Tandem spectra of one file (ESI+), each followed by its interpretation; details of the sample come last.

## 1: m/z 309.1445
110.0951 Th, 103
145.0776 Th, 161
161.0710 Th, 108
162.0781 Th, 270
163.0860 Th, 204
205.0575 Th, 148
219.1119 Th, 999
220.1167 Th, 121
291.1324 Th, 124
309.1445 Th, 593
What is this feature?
Ion C15H21N2O5+, likely [M+H]+ of C15H20N2O5; structure open. RT 0.9 min.
Peaks:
  309.1445: C15H21N2O5+ (precursor)
  291.1324: C15H19N2O4+
  219.1119: C12H15N2O2+
  163.0860: C9H11N2O+
  162.0781: C9H10N2O+•
  161.0710: C9H9N2O+

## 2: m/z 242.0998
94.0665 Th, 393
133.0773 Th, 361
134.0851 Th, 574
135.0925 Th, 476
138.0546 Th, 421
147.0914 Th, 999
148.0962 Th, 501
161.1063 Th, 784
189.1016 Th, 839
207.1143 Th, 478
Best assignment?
Ion formula C9H17NNaO5+; adduct and structure open. This ion alone may not settle the call. Much of the strong signal is not assigned to this ion. RT 2.3 min.

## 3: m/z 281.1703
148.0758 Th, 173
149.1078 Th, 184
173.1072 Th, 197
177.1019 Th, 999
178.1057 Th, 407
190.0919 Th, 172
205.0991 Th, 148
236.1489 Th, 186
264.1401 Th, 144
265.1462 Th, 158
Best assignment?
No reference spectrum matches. No confident formula. Mass differences fit CH3NO to 236.1489. RT 2.3 min.

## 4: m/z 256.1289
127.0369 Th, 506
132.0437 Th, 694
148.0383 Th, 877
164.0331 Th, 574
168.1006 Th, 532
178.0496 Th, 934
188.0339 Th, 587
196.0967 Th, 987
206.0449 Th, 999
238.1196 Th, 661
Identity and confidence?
Ion formula probably C11H18N3O4+. RT 1.8 min.

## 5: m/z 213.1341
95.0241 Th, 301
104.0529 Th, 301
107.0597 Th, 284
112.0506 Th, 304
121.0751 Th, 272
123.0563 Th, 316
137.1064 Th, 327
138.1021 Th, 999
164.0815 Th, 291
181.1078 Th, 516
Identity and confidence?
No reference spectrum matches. Candidate ion formulas, none certain: C9H17N4O2+ 0.23. Mass differences fit CH4O to 181.1078, C2H5NO2 to 138.1021. RT 0.7 min.

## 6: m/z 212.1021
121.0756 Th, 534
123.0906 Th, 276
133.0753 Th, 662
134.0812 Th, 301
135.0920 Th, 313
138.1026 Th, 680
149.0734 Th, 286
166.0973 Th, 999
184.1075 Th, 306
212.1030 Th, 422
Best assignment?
Ion formula probably C9H14N3O3+. RT 0.9 min.
Peaks:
  212.1030: C9H14N3O3+ (precursor)
  184.1075: C8H14N3O2+
  166.0973: C8H12N3O+
  138.1026: C7H12N3+
  135.0920: C8H11N2+
  133.0753: C8H9N2+
  123.0906: C7H11N2+
  121.0756: C7H9N2+

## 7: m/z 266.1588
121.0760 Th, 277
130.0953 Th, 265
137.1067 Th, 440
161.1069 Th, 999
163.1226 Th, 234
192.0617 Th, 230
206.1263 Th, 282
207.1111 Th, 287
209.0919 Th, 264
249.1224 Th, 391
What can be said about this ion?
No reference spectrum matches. No confident formula. By mass alone: 163.1226 C10H15N2+, 161.1069 C10H13N2+. RT 0.9 min.

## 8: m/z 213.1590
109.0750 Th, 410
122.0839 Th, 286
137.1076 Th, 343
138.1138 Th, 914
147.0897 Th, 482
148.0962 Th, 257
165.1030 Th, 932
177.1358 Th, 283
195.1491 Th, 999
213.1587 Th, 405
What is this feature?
Ion formula probably C11H21N2O2+. This spectrum alone may not be enough to confirm it. RT 2.3 min.

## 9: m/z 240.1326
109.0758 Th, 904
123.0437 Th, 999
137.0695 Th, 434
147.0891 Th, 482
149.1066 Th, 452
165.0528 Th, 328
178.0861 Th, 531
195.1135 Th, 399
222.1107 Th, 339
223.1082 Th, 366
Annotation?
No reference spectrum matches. Candidate ion formulas, none certain: C11H18N3O3+ 0.60. Top candidate: [M+H]+ of C11H17N3O3. If C11H18N3O3+: fragment formulas: 223.1082 C11H15N2O3+, 195.1135 C10H15N2O2+, 178.0861 C10H12NO2+, 149.1066 C9H13N2+, 123.0437 C7H7O2+, 109.0758 C6H9N2+. RT 1.1 min.

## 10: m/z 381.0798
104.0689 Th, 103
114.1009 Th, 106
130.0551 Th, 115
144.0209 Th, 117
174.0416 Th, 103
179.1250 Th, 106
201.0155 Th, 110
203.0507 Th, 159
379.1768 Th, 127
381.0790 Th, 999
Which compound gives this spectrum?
Reads as inorganic or metal-containing ion. This scan alone may not settle the call. RT 0.3 min.

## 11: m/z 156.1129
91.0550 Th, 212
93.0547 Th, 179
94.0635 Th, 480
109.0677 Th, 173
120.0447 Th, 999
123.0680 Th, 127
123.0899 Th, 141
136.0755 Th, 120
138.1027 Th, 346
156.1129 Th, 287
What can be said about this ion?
Ion formula probably C7H14N3O+. This scan alone may not settle the call. Much of the strong signal is not assigned to this ion. RT 0.8 min.

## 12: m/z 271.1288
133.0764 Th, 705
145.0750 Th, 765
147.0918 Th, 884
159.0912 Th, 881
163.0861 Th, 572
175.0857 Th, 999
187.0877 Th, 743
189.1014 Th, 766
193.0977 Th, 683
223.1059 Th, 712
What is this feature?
Ion C12H19N2O5+, likely [M+H]+ of C12H18N2O5; structure open. RT 1.8 min.
Peaks:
  193.0977: C10H13N2O2+
  189.1014: C11H13N2O+
  187.0877: C11H11N2O+
  175.0857: C10H11N2O+
  163.0861: C9H11N2O+
  159.0912: C10H11N2+
  147.0918: C9H11N2+
  145.0750: C9H9N2+
  133.0764: C8H9N2+
Candidates, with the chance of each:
  OCC(O)C=Cc1cnc(CC(O)C(O)CO)cn1 as [M+H]+, p=43%
  4-[6-(2,3,4-trihydroxybutyl)pyrazin-2-yl]butane-1,2,3-triol, OCC(O)C(O)Cc1cncc(CC(O)C(O)CO)n1 as [M+H-H2O]+, p=6%
  something else, p=51%

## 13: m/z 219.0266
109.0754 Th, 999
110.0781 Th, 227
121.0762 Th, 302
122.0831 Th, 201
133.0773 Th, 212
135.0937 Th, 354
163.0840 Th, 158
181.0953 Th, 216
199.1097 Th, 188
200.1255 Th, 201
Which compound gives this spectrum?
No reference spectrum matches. No confident formula. RT 0.4 min.

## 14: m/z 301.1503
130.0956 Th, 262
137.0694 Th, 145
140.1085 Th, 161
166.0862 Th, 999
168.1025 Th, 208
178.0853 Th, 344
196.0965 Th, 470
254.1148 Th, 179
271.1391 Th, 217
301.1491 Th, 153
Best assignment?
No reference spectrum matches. Candidate ion formulas, none certain: C12H21N4O5+ 0.15. Mass differences fit CH2O to 271.1391. RT 0.9 min.

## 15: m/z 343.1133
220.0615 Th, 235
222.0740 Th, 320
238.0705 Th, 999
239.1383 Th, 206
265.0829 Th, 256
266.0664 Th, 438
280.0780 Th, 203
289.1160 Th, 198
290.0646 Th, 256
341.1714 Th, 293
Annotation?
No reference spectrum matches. No confident formula. RT 1.6 min.

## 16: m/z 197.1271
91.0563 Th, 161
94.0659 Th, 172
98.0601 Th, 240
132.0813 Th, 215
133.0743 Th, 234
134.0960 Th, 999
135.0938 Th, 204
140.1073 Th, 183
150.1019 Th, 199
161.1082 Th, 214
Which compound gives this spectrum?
Ion formula probably C10H17N2O2+. This scan alone may not settle the call. RT 2.2 min.
Peaks:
  161.1082: C10H13N2+
  140.1073: C8H14NO+
  134.0960: C9H12N+
  132.0813: C9H10N+
  98.0601: C5H8NO+
  94.0659: C6H8N+

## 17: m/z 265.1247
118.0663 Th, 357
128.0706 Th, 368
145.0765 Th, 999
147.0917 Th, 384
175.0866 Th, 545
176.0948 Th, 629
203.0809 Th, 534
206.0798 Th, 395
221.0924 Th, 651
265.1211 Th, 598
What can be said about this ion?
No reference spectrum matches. No confident formula. RT 1.5 min.

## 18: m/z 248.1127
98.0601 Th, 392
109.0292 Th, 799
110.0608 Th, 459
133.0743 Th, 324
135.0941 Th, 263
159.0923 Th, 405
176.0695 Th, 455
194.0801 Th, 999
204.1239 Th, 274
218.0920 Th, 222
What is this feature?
Ion formula probably C10H18NO6+. This scan alone may not settle the call. RT 0.7 min.
Peaks:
  204.1239: C9H18NO4+
  194.0801: C10H12NO3+
  176.0695: C10H10NO2+
  110.0608: C6H8NO+
  109.0292: C6H5O2+
  98.0601: C5H8NO+

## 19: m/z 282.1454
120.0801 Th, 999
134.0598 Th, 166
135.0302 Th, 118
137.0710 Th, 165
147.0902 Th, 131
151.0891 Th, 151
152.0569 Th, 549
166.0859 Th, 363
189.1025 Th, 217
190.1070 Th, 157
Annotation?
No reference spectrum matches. Candidate ion formulas, none certain: C13H20N3O4+ 0.31. RT 1.1 min.

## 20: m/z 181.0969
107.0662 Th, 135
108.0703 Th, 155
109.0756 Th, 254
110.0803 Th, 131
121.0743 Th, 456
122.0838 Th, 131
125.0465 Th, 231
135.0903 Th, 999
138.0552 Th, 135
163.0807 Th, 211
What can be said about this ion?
Ion formula C9H13N2O2+; adduct and structure open. RT 1.5 min.

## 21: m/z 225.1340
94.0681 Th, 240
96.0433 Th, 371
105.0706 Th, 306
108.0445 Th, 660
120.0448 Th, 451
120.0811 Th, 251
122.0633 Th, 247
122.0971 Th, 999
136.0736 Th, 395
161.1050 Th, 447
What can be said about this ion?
Ion formula probably C10H17N4O2+. This spectrum alone may not be enough to confirm it. RT 2.3 min.

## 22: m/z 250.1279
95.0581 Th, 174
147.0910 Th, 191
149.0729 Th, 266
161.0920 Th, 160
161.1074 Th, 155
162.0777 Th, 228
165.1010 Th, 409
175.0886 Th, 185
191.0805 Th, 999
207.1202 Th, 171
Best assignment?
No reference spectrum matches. No confident formula. RT 1.9 min.

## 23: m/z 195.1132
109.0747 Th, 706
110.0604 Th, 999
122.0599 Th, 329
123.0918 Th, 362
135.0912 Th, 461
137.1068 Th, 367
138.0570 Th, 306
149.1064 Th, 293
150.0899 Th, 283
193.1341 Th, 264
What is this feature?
Ion C10H15N2O2+, likely [M+H]+ of C10H14N2O2; structure open. RT 1.0 min.

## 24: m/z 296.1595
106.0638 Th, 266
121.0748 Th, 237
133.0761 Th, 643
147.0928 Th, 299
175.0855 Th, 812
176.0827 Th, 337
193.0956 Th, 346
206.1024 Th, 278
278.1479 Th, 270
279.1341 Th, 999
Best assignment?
Ion C14H22N3O4+, likely [M+H]+ of C14H21N3O4; structure open. RT 1.9 min.
Peaks:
  279.1341: C14H19N2O4+
  278.1479: C14H20N3O3+
  176.0827: C9H10N3O+
  175.0855: C10H11N2O+
  147.0928: C9H11N2+
  133.0761: C8H9N2+
  121.0748: C7H9N2+

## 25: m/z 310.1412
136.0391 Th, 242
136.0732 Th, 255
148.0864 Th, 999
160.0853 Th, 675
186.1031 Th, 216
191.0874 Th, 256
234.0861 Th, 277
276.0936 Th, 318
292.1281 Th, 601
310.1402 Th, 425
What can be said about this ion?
Ion C14H20N3O5+, likely [M+H]+ of C14H19N3O5; structure open. This scan alone may not settle the call. RT 2.2 min.
Peaks:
  310.1402: C14H20N3O5+ (precursor)
  292.1281: C14H18N3O4+
  234.0861: C11H12N3O3+
  186.1031: C11H12N3+
  148.0864: C8H10N3+
  136.0391: C7H6NO2+
Candidates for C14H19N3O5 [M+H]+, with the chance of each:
  Cn1cc2cc(NCC(=O)C(O)C(O)C(O)CO)ccc2n1 (in silico), p=10%
  something else, p=90%

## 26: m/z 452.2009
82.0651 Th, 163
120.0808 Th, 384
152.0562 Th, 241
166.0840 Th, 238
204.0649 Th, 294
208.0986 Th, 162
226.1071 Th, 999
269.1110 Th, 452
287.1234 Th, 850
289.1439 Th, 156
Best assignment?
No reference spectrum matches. No confident formula. By mass alone: 120.0808 C8H10N+, 82.0651 C5H8N+. Possible markers: 120.0808 (phenylalanine immonium). RT 1.2 min.

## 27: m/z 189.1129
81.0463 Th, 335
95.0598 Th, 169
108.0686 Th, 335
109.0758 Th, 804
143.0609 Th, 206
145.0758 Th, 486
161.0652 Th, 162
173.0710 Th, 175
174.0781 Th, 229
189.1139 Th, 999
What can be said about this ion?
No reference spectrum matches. Candidate ion formulas, none certain: C10H13N4+ 0.34. By mass alone: 145.0758 C9H9N2+, 109.0758 C6H9N2+. RT 2.4 min.

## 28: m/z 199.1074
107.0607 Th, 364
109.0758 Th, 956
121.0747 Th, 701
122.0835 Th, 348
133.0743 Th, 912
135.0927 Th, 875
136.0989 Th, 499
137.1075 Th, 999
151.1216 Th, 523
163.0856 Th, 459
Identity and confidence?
Ion C9H15N2O3+, likely [M+H]+ of C9H14N2O3; structure open. RT 1.5 min.
Peaks:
  163.0856: C9H11N2O+
  137.1075: C8H13N2+
  136.0989: C8H12N2+•
  135.0927: C8H11N2+
  122.0835: C7H10N2+•
  109.0758: C6H9N2+
  107.0607: C6H7N2+

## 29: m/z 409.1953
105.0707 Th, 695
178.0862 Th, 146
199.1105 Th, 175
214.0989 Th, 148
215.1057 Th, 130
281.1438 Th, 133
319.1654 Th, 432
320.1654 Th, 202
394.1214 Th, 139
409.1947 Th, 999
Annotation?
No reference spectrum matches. No confident formula. By mass alone: 105.0707 C8H9+. RT 1.7 min.

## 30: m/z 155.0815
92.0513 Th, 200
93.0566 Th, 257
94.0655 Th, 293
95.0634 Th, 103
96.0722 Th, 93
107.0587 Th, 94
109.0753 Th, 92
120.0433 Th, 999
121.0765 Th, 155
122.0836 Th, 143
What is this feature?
Ion formula C7H11N2O2+; adduct and structure open. This scan alone may not settle the call. RT 0.8 min.
Peaks:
  120.0433: C7H6NO+
  109.0753: C6H9N2+
  94.0655: C6H8N+
  93.0566: C6H7N+•

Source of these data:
Sample origin: Solanum tuberosum
Mass spectrometer: maXis Impact
Preparation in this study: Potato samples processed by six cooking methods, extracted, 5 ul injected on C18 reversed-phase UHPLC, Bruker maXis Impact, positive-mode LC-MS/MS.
Strain: Atlantic
Material: potato tuber
Method: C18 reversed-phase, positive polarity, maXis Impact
Flesh color: White
Treatment: Fries
Data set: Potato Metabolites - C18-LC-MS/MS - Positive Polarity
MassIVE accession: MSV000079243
